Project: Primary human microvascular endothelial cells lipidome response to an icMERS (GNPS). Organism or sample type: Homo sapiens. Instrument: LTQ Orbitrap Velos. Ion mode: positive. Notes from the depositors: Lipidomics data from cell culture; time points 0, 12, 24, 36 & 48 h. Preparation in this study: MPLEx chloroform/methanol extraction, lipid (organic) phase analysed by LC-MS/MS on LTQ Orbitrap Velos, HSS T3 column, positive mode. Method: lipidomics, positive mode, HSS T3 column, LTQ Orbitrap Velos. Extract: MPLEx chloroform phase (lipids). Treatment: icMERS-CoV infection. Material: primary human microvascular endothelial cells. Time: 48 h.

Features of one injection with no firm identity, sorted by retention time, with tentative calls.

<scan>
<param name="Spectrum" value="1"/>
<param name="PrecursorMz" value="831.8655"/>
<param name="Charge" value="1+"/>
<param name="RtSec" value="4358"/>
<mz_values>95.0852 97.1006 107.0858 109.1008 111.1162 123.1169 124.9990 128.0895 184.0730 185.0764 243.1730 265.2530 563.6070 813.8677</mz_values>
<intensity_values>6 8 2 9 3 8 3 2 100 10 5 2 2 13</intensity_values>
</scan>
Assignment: Fragments with one fitting formula: 123.1169 C9H15+, 109.1008 C8H13+, 97.1006 C7H13+, 95.0852 C7H11+.

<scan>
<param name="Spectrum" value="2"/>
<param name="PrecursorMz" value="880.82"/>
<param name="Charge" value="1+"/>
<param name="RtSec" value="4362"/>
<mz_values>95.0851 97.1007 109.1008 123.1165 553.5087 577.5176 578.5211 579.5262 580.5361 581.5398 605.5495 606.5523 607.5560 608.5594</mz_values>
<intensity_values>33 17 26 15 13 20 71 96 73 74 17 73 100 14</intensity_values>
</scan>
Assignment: Fragments with one fitting formula: 123.1165 C9H15+, 109.1008 C8H13+, 97.1007 C7H13+, 95.0851 C7H11+.

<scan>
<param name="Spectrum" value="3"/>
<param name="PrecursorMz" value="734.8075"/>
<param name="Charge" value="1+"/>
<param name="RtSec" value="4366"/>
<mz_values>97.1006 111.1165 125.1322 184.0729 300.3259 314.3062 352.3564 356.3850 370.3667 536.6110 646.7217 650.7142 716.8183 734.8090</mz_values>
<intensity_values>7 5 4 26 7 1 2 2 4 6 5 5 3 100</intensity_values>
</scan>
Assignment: Fragments with one fitting formula: 125.1322 C9H17+, 111.1165 C8H15+, 97.1006 C7H13+.

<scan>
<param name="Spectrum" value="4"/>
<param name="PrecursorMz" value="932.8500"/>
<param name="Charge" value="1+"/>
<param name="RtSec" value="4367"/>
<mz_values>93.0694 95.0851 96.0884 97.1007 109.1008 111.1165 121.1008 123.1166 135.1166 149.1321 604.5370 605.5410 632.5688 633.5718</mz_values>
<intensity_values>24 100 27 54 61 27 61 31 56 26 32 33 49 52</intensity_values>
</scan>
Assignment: Best ion formula, uncertain: C59H112NO6+.

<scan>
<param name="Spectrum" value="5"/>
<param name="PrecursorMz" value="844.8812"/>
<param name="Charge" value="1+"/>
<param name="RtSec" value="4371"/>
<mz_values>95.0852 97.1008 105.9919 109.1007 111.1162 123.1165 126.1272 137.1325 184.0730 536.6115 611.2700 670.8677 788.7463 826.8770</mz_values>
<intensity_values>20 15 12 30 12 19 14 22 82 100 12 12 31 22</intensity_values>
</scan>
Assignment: Fragments with one fitting formula: 137.1325 C10H17+, 126.1272 C8H16N+, 123.1165 C9H15+, 111.1162 C8H15+, 109.1007 C8H13+, 97.1008 C7H13+, 95.0852 C7H11+.

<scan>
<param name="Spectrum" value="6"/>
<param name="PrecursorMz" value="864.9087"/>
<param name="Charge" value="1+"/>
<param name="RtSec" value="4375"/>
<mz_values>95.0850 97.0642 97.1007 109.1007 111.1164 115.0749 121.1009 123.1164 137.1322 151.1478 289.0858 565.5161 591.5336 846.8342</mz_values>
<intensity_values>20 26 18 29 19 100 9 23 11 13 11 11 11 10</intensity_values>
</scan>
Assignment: Fragments with one fitting formula: 151.1478 C11H19+, 137.1322 C10H17+, 123.1164 C9H15+, 121.1009 C9H13+, 111.1164 C8H15+, 109.1007 C8H13+, 97.1007 C7H13+, 95.0850 C7H11+.

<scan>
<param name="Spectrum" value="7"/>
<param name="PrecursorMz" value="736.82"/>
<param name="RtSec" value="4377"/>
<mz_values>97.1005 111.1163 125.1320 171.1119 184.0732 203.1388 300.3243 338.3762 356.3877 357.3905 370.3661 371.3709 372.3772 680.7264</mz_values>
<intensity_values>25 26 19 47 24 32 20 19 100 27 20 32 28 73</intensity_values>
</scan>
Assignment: Fragments with one fitting formula: 125.1320 C9H17+, 111.1163 C8H15+, 97.1005 C7H13+.

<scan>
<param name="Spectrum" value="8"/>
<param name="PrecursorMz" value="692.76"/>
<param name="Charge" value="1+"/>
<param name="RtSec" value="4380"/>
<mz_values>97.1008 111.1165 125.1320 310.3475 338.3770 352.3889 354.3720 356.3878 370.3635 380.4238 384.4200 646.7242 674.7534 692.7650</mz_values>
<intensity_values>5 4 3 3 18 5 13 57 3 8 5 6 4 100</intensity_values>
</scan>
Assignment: Reads as inorganic or metal-containing ion. This scan alone may not settle the call.

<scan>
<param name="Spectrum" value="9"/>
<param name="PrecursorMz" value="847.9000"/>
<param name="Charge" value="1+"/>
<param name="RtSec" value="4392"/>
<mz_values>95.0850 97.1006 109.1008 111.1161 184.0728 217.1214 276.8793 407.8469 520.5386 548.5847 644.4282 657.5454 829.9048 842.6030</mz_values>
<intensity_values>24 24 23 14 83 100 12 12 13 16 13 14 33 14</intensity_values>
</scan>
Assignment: Fragments with one fitting formula: 111.1161 C8H15+, 109.1008 C8H13+, 97.1006 C7H13+, 95.0850 C7H11+.

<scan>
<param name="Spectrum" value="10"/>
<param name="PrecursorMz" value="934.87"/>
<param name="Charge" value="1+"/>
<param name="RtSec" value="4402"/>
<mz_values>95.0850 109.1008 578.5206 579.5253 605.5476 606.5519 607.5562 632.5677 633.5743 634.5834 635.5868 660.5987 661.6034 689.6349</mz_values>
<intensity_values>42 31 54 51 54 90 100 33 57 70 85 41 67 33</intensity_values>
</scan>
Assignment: Fragments with one fitting formula: 109.1008 C8H13+, 95.0850 C7H11+.

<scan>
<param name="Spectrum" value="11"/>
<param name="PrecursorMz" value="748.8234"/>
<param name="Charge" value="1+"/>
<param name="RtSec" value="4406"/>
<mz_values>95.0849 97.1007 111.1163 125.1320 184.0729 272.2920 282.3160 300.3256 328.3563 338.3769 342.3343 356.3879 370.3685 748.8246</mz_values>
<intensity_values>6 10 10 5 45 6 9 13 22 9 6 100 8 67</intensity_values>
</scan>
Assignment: Fragments with one fitting formula: 125.1320 C9H17+, 111.1163 C8H15+, 97.1007 C7H13+, 95.0849 C7H11+.

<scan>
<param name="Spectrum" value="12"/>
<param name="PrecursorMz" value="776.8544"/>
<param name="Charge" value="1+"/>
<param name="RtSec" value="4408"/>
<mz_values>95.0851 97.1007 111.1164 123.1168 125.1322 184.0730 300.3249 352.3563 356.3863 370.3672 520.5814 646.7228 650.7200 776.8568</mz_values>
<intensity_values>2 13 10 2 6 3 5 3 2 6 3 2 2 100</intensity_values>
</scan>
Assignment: Fragments with one fitting formula: 125.1322 C9H17+, 123.1168 C9H15+, 111.1164 C8H15+, 97.1007 C7H13+, 95.0851 C7H11+.

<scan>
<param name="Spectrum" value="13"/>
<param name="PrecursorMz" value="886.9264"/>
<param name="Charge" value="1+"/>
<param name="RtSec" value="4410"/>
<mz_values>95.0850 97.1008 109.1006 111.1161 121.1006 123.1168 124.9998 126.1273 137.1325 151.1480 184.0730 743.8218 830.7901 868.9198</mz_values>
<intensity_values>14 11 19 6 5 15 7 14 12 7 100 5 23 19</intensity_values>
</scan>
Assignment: Fragments with one fitting formula: 151.1480 C11H19+, 137.1325 C10H17+, 126.1273 C8H16N+, 123.1168 C9H15+, 111.1161 C8H15+, 109.1006 C8H13+, 97.1008 C7H13+, 95.0850 C7H11+.

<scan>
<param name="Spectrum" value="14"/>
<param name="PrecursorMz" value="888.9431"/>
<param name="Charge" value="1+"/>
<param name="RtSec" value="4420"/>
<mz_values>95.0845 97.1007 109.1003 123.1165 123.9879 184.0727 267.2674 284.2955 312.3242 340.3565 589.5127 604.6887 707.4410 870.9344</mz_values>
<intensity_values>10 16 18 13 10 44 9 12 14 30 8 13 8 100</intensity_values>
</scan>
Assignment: Fragments with one fitting formula: 123.1165 C9H15+, 109.1003 C8H13+, 97.1007 C7H13+, 95.0845 C7H11+.

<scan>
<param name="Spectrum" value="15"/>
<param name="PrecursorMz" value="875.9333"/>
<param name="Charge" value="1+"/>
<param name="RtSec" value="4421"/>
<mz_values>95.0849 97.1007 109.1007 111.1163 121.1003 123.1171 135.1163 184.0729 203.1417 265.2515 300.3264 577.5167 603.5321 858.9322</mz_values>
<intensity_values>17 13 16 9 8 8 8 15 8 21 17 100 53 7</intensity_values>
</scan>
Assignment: Fragments with one fitting formula: 135.1163 C10H15+, 123.1171 C9H15+, 121.1003 C9H13+, 111.1163 C8H15+, 109.1007 C8H13+, 97.1007 C7H13+, 95.0849 C7H11+.

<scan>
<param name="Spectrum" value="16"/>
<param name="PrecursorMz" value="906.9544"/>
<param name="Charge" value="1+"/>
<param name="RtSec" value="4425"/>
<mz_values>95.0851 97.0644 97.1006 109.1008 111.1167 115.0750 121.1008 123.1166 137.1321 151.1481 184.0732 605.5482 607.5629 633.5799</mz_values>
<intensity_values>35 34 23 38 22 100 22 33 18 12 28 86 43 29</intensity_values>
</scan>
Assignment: Fragments with one fitting formula: 151.1481 C11H19+, 137.1321 C10H17+, 123.1166 C9H15+, 121.1008 C9H13+, 111.1167 C8H15+, 109.1008 C8H13+, 97.1006 C7H13+, 95.0851 C7H11+.

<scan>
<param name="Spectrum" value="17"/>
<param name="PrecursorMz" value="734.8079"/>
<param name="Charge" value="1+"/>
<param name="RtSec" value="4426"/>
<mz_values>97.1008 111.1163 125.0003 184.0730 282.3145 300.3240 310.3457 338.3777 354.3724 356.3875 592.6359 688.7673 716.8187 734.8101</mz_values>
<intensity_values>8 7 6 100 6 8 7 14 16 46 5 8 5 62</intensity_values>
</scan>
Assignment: Fragments with one fitting formula: 111.1163 C8H15+, 97.1008 C7H13+.

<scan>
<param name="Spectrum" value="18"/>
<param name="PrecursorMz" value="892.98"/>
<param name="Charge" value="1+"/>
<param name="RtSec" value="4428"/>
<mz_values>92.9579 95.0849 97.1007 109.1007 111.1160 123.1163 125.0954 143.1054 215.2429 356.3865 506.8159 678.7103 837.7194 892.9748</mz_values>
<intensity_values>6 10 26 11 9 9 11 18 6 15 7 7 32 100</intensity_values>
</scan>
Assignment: Fragments with one fitting formula: 123.1163 C9H15+, 111.1160 C8H15+, 109.1007 C8H13+, 97.1007 C7H13+, 95.0849 C7H11+.

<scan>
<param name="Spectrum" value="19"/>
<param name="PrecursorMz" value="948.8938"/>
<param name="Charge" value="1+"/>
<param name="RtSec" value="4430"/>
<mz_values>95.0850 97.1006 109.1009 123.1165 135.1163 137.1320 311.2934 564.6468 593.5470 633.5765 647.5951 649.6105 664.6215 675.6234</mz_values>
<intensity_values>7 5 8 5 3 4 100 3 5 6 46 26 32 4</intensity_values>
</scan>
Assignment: Fragments with one fitting formula: 109.1009 C8H13+, 95.0850 C7H11+.

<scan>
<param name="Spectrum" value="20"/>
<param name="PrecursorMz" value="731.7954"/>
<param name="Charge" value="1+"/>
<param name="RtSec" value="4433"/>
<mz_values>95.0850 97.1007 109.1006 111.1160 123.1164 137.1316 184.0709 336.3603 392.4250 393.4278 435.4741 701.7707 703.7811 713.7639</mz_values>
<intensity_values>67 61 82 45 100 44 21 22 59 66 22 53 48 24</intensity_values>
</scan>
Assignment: Fragments with one fitting formula: 137.1316 C10H17+, 123.1164 C9H15+, 111.1160 C8H15+, 109.1006 C8H13+, 97.1007 C7H13+, 95.0850 C7H11+.

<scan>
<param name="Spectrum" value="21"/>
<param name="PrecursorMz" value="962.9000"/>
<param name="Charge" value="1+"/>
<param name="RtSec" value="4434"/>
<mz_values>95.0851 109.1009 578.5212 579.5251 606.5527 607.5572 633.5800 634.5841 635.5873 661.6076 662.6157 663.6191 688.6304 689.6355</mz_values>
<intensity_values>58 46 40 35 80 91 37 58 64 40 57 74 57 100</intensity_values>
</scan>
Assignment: Best ion formula, uncertain: C61H118NO6+. What was isolated is the M+2 isotope of that ion.

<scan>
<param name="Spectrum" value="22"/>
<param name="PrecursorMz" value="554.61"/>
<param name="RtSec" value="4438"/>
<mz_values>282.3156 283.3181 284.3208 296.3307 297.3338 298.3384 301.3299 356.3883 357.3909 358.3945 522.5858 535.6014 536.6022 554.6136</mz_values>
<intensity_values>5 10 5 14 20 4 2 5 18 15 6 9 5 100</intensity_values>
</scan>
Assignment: Unassigned.

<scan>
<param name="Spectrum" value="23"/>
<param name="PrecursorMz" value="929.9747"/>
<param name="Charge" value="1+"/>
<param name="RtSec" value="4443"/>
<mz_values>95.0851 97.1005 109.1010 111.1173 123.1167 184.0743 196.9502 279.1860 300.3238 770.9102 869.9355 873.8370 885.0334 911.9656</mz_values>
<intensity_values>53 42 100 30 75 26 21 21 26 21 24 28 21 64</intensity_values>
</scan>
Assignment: Fragments with one fitting formula: 123.1167 C9H15+, 111.1173 C8H15+, 109.1010 C8H13+, 97.1005 C7H13+, 95.0851 C7H11+.

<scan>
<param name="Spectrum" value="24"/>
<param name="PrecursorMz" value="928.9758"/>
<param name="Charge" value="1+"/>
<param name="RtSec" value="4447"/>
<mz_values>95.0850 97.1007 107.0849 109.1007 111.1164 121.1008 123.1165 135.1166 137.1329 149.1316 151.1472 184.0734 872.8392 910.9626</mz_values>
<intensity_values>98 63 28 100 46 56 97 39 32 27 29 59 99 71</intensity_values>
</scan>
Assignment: Fragments with one fitting formula: 151.1472 C11H19+, 149.1316 C11H17+, 137.1329 C10H17+, 135.1166 C10H15+, 123.1165 C9H15+, 121.1008 C9H13+, 111.1164 C8H15+, 109.1007 C8H13+, 107.0849 C8H11+, 97.1007 C7H13+, 95.0850 C7H11+.

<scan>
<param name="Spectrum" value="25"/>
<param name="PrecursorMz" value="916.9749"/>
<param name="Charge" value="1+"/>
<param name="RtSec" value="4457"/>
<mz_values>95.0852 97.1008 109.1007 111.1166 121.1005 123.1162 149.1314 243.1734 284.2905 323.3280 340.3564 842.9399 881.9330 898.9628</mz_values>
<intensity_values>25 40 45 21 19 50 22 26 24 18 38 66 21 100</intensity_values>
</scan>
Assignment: Fragments with one fitting formula: 149.1314 C11H17+, 123.1162 C9H15+, 121.1005 C9H13+, 111.1166 C8H15+, 109.1007 C8H13+, 97.1008 C7H13+, 95.0852 C7H11+.

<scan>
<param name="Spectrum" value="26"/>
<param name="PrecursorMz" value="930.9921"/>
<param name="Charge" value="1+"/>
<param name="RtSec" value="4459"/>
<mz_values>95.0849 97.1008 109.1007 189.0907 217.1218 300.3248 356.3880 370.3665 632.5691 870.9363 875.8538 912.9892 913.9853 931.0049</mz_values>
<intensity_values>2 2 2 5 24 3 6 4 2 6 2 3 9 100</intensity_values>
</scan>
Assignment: Fragments with one fitting formula: 109.1007 C8H13+, 97.1008 C7H13+, 95.0849 C7H11+.

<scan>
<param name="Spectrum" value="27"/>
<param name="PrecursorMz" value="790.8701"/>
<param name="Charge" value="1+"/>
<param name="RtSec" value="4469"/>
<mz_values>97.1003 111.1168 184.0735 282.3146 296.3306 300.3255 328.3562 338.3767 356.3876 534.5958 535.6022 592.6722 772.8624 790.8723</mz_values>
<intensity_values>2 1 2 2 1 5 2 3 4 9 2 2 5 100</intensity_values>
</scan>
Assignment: Fragments with one fitting formula: 111.1168 C8H15+, 97.1003 C7H13+.

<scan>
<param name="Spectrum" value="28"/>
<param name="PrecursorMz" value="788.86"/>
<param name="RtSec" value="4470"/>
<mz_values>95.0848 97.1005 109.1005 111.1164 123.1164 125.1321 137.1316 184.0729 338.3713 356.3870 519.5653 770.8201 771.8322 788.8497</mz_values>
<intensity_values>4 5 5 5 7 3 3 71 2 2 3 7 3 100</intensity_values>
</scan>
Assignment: Fragments with one fitting formula: 123.1164 C9H15+, 111.1164 C8H15+, 109.1005 C8H13+, 97.1005 C7H13+, 95.0848 C7H11+.

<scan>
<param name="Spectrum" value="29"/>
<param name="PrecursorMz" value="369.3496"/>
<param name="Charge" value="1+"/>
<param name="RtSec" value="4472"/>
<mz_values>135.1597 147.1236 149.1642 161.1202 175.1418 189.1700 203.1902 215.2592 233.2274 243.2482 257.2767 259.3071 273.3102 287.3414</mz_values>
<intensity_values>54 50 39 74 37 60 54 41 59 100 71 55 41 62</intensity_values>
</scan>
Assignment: Fragments with one fitting formula: 147.1236 C5H15N4O+.
